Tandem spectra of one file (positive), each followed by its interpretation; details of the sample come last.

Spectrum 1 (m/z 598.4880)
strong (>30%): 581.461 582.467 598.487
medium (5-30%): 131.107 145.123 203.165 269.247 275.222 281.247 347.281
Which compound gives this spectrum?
Ion formula probably C31H68NO9+. Confidence 0.71. tR 6.9 min.
Fragment ions: m/z 131.107 C7H15O2+; m/z 145.123 C8H17O2+; m/z 203.165 C11H23O3+; m/z 269.247 C17H33O2+; m/z 275.222 C15H31O4+; m/z 281.247 C18H33O2+; m/z 581.461 C31H65O9+ (loss of NH3); m/z 598.487 C31H68NO9+ (precursor)
Structure candidates for C31H64O9 [M+NH4]+, most likely first: OCCCCOCCCCOCCCCOCCCCOCCCCOCCCCOCCCCOCCCO (in silico): 0.16; other: 0.84

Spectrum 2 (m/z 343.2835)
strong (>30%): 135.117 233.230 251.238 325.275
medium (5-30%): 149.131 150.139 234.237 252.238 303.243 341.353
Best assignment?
Likely the lipid MG 17:1 (C20H38O4, [M+H]+). Confidence 0.75. tR 7.0 min.
Fragment ions: m/z 135.117 C10H15+; m/z 149.131 C11H17+; m/z 251.238 C17H31O+ (loss of C3H8O3); m/z 325.275 C20H37O3+ (loss of H2O)

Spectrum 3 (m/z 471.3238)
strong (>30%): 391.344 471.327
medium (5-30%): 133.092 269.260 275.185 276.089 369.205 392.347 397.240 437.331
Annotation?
Ion C24H48NaO7+, likely [M+Na]+ of C24H48O7; structure open. Another ion of the same compound would help confirm this. Confidence 0.77. tR 7.0 min.
Fragment ions: m/z 275.185 C14H27O5+; m/z 391.344 C22H47O5+ (loss of C2HNaO2); m/z 471.327 C24H48NaO7+ (precursor)

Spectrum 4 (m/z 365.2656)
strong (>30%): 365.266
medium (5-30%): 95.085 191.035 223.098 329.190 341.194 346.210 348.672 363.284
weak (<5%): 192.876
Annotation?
Ion formula probably C20H38NaO4+. Another ion of the same compound would help confirm this. tR 7.0 min.

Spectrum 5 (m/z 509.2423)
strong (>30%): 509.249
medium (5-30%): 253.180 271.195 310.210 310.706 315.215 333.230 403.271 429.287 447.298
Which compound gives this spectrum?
Neutral losses: SO3 to 429.287. tR 7.0 min.

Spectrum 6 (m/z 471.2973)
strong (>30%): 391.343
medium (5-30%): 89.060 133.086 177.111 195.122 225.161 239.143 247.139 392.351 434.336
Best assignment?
Tentatively CCCCCCCCCCCCCCOCCOCCOCCOCCOS(=O)(=O)O or a related isomer (C22H46O8S, [M+H]+). Likely class: Organic sulfuric acids and derivatives. Confidence 0.65. tR 7.0 min.
Fragment ions: m/z 89.060 C4H9O2+; m/z 133.086 C6H13O3+; m/z 177.111 C8H17O4+; m/z 239.143 C17H19O+; m/z 247.139 C12H23O3S+; m/z 391.343 C22H47O5+ (loss of SO3)
Structure candidates for C22H46O8S [M+H]+, most likely first: CCCCCCCCCCCCCCOCCOCCOCCOCCOS(=O)(=O)O: 0.65; other: 0.35

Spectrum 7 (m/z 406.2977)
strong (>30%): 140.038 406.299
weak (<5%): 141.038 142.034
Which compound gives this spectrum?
Tentatively 2-[methyl(octadecanoyl)amino]ethanesulfonic acid, CCCCCCCCCCCCCCCCCC(=O)N(C)CCS(=O)(=O)O or a related isomer (C21H43NO4S, [M+H]+). Likely class: Fatty Acyls. Confidence 0.50. tR 7.1 min.
Fragment ions: m/z 140.038 C3H10NO3S+; m/z 406.299 C21H44NO4S+ (precursor)
Structure candidates for C21H43NO4S [M+H]+, most likely first: 2-[methyl(octadecanoyl)amino]ethanesulfonic acid, CCCCCCCCCCCCCCCCCC(=O)N(C)CCS(=O)(=O)O: 0.50; other: 0.50

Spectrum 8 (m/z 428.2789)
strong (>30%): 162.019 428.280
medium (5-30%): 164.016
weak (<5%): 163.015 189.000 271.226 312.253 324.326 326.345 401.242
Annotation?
Ion formula probably C21H43NNaO4S+. Confidence 0.70. tR 7.2 min.
Fragment ions: m/z 324.326 C21H42NO+; m/z 428.280 C21H43NNaO4S+ (precursor)
Structure candidates for C21H43NO4S [M+Na]+, most likely first: 2-[methyl(octadecanoyl)amino]ethanesulfonic acid, CCCCCCCCCCCCCCCCCC(=O)N(C)CCS(=O)(=O)O: 0.51; other: 0.49

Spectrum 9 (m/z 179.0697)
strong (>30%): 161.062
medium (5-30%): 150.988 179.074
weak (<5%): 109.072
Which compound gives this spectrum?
The ion is C10H11O3+. This scan alone may not settle the call. tR 7.2 min.

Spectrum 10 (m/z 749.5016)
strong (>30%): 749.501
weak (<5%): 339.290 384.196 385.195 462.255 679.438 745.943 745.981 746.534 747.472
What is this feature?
Ion formula probably C37H74NaO13+. Another ion of the same compound would help confirm this. tR 7.2 min.

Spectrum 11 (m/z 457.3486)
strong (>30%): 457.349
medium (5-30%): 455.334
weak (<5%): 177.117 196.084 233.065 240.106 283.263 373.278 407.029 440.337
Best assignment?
Ion formula probably C26H49O6+. This scan alone may not settle the call. tR 7.2 min.

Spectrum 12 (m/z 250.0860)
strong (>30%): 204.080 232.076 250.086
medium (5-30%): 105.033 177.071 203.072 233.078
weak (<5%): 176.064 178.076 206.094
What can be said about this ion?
Tentatively 2-Cyano-3,3-diphenylacrylic acid, N#CC(C(=O)O)=C(c1ccccc1)c1ccccc1 (C16H11NO2, [M+H]+). Confidence 0.66. tR 7.3 min.
Fragment ions: m/z 105.033 C7H5O+; m/z 177.071 C14H9+ (loss of C2H3NO2); m/z 204.080 C15H10N+ (loss of CH2O2); m/z 232.076 C16H10NO+ (loss of H2O); m/z 250.086 C16H12NO2+ (precursor)
Structure candidates for C16H11NO2 [M+H]+, most likely first: 2-Cyano-3,3-diphenylacrylic acid, N#CC(C(=O)O)=C(c1ccccc1)c1ccccc1: 0.66; other: 0.34

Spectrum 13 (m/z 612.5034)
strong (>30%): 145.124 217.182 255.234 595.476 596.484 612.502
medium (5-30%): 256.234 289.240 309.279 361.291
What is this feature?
Ion formula probably C32H70NO9+. Another ion of the same compound would help confirm this. Confidence 0.56. tR 7.4 min.
Fragment ions: m/z 145.124 C8H17O2+; m/z 217.182 C12H25O3+; m/z 255.234 C16H31O2+; m/z 309.279 C20H37O2+; m/z 595.476 C32H67O9+ (loss of NH3); m/z 612.502 C32H70NO9+ (precursor)

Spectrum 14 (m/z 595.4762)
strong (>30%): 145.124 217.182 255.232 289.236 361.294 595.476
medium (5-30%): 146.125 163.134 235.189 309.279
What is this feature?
Tentatively OCCCCOCCCCOCCCCOCCCCOCCCCOCCCCOCCCCOCCCCO (C32H66O9, [M+H]+). Confidence 0.52. tR 7.4 min.
Fragment ions: m/z 145.124 C8H17O2+; m/z 163.134 C8H19O3+; m/z 217.182 C12H25O3+; m/z 235.189 C12H27O4+; m/z 255.232 C16H31O2+; m/z 289.236 C16H33O4+; m/z 309.279 C20H37O2+; m/z 361.294 C20H41O5+; m/z 595.476 C32H67O9+ (precursor)
Structure candidates for C32H66O9 [M+H]+, most likely first: OCCCCOCCCCOCCCCOCCCCOCCCCOCCCCOCCCCOCCCCO: 0.52; other: 0.48

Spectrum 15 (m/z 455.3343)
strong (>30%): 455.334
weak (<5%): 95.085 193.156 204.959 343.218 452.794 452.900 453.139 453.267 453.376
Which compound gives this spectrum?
Ion formula probably C24H48NaO6+. Another ion of the same compound would help confirm this. tR 7.4 min.

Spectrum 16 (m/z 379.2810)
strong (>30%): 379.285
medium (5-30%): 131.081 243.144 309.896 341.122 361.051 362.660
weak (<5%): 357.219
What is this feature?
The ion is C21H40NaO4+. Another ion of the same compound would help confirm this. tR 7.4 min.

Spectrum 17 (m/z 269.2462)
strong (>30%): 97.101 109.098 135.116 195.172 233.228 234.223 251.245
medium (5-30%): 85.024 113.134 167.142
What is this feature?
Ion C17H33O2+, likely [M+H]+ of C17H32O2; structure open. Some main peaks are unassigned, so the spectrum may be mixed. tR 7.4 min.

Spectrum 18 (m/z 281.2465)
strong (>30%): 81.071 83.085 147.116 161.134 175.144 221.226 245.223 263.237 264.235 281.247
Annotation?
The ion is C18H33O2+. tR 7.5 min.

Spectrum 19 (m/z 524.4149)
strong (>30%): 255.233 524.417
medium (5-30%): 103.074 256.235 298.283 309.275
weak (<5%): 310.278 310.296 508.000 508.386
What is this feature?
Ion C27H58NO8+, likely [M+NH4]+ of C27H54O8; structure open. This scan alone may not settle the call. Confidence 0.92. tR 7.5 min.
Fragment ions: m/z 103.074 C5H11O2+; m/z 255.233 C16H31O2+; m/z 524.417 C27H58NO8+ (precursor)
Structure candidates for C27H54O8 [M+NH4]+, most likely first: CCCCCCCCCCCCCC(=O)OCCOCCOCCOCCOCCOCCOC (in silico): 0.21; other: 0.79

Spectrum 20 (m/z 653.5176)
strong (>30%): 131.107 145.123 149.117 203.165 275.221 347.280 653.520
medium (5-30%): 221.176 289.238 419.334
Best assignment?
Ion formula probably C35H73O10+. Confidence 0.51. tR 7.5 min.
Fragment ions: m/z 131.107 C7H15O2+; m/z 145.123 C8H17O2+; m/z 149.117 C7H17O3+; m/z 203.165 C11H23O3+; m/z 221.176 C11H25O4+; m/z 275.221 C15H31O4+; m/z 289.238 C16H33O4+; m/z 347.280 C19H39O5+; m/z 419.334 C23H47O6+; m/z 653.520 C35H73O10+ (precursor)

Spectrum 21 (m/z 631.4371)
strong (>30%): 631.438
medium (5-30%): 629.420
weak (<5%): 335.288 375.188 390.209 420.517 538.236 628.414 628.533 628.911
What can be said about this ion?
Ion formula probably C32H64NaO10+. Another ion of the same compound would help confirm this. tR 7.6 min.

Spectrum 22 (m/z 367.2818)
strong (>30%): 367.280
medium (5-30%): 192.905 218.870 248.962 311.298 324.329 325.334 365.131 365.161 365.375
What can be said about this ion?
Ion formula probably C20H40NaO4+. Another ion of the same compound would help confirm this. tR 7.6 min.

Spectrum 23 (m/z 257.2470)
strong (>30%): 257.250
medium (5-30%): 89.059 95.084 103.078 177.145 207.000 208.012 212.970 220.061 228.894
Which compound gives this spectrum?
Ion C16H33O2+, likely [M+H]+ of C16H32O2; structure open. tR 7.6 min.

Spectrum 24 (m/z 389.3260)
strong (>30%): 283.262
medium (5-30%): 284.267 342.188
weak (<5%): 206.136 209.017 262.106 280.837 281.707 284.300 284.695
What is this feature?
Tentatively 2-[2-(2-hydroxyethoxy)ethoxy]ethyl hexadecanoate, CCCCCCCCCCCCCCCC(=O)OCCOCCOCCO or a related isomer (C22H44O5, [M+H]+). Confidence 0.66. tR 7.7 min.
Fragment ions: m/z 283.262 C18H35O2+
Structure candidates for C22H44O5 [M+H]+, most likely first: 2-[2-(2-hydroxyethoxy)ethoxy]ethyl hexadecanoate, CCCCCCCCCCCCCCCC(=O)OCCOCCOCCO: 0.66; other: 0.34

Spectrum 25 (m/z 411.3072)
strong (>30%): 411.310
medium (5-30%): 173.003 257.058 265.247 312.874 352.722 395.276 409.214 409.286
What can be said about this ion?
Ion formula probably C24H43O5+. This scan alone may not settle the call. tR 7.7 min.

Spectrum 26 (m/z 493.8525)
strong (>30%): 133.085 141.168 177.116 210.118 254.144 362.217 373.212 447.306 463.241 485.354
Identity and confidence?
Unassigned. tR 7.7 min.

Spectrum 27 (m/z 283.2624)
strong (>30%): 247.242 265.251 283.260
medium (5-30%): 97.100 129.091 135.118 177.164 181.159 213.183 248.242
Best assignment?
Likely the lipid FA 18:1 (C18H34O2, [M+H]+). Confidence 0.83. tR 7.7 min.
Fragment ions: m/z 97.100 C7H13+; m/z 129.091 C7H13O2+; m/z 135.118 C10H15+; m/z 181.159 C12H21O+; m/z 213.183 C13H25O2+ (loss of C5H10); m/z 247.242 C18H31+ (loss of 2 H2O); m/z 265.251 C18H33O+ (loss of H2O)

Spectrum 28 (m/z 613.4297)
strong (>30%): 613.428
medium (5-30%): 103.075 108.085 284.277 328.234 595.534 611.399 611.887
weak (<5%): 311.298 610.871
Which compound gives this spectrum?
Ion formula probably C32H62NaO9+. Another ion of the same compound would help confirm this. tR 7.7 min.

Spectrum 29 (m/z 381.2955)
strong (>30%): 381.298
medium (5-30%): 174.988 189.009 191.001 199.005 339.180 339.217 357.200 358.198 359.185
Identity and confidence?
Ion formula probably C21H42NaO4+. Another ion of the same compound would help confirm this. Some main peaks are unassigned, so the spectrum may be mixed. tR 7.7 min.

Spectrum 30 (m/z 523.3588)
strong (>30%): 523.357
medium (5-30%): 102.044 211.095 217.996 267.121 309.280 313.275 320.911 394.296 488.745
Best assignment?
The ion is C28H52NaO7+. Another ion of the same compound would help confirm this. tR 7.8 min.

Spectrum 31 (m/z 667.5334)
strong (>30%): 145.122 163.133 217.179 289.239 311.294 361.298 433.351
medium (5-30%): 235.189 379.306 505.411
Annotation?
No confident match or formula. tR 7.9 min.

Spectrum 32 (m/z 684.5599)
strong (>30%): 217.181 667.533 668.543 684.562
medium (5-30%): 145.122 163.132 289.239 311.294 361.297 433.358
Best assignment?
Ranked ion formulas (unconfirmed): C43H74NO5+ (90% of fragment height). Neutral losses: NH3 to 667.533. Fragments with one fitting formula: 163.132 C8H19O3+. tR 7.9 min.

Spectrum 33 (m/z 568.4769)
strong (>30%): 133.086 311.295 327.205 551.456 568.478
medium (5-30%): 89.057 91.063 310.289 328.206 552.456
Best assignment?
Tentatively CCCCCCCCCCCCCCCCOCCOCCOCCOCCOCCOCCOCCO or a related isomer (C30H62O8, [M+NH4]+). Likely class: Organooxygen compounds. This scan alone may not settle the call. Confidence 0.59. tR 7.9 min.
Fragment ions: m/z 311.295 C20H39O2+; m/z 327.205 C14H31O8+; m/z 551.456 C30H63O8+ (loss of NH3); m/z 568.478 C30H66NO8+ (precursor)
Structure candidates for C30H62O8 [M+NH4]+, most likely first: CCCCCCCCCCCCCCCCOCCOCCOCCOCCOCCOCCOCCO: 0.59; other: 0.41

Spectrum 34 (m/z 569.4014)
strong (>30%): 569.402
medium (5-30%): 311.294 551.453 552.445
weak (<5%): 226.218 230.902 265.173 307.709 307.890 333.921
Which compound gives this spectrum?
Ion formula probably C30H58NaO8+. Another ion of the same compound would help confirm this. tR 7.9 min.

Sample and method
Sample origin: Homo sapiens
Mass spectrometer: maXis
Study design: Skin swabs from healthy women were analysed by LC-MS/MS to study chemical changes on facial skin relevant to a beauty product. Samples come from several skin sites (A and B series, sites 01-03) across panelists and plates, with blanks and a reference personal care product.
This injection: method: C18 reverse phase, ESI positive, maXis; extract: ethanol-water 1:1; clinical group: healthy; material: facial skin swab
Dataset: Shiseido skin samples
